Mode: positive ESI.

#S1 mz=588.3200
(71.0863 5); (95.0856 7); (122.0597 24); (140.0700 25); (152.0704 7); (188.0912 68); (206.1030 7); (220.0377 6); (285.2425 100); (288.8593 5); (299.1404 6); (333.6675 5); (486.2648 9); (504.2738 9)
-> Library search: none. No confident formula. Fragments with one fitting formula: 152.0704 C8H10NO2+, 122.0597 C7H8NO+, 95.0856 C7H11+. Retention time: 327 s.

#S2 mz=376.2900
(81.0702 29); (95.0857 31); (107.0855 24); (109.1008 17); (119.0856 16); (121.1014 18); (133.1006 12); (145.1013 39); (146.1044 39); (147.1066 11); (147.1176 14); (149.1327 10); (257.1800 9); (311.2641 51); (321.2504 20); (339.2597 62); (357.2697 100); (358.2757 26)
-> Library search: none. No confident formula. Fragments with one fitting formula: 149.1327 C11H17+, 145.1013 C11H13+, 133.1006 C10H13+, 121.1014 C9H13+, 119.0856 C9H11+, 109.1008 C8H13+, 107.0855 C8H11+, 95.0857 C7H11+, 81.0702 C6H9+. Retention time: 323 s.

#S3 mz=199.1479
(55.0548 2) [C4H7+]; (74.0966 16); (79.0541 2) [C6H7+]; (91.0541 3) [C7H7+]; (93.0696 3) [C7H9+]; (95.0850 2) [C7H11+]; (100.0755 3); (119.0855 2) [C9H11+ (loss of C6H8)]; (129.0700 3) [C10H9+ (loss of C5H10)]; (142.0781 2); (143.0854 14) [C11H11+ (loss of C4H8)]; (145.1006 6) [C11H13+ (loss of C4H6)]; (157.1013 25) [C12H13+ (loss of C3H6)]; (169.1009 2) [C13H13+ (loss of C2H6)]; (170.1088 2); (171.1171 9) [C13H15+ (loss of C2H4)]; (184.1232 2); (199.1481 100) [precursor]
-> Tentative composition C15H19+. Retention time: 326 s.

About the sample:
Organism: Homo sapiens
Acquired on: Q Exactive
Sample metadata: material: stool; time: visit 1; extract: ethanol-water (9:1); method: C18 reverse phase, positive mode, Q Exactive; treatment: sleep restriction/sleep loss
Dataset: ONR Primary - Stool
Keywords: metabolomics, GNPS, Humans, Sleep
Repository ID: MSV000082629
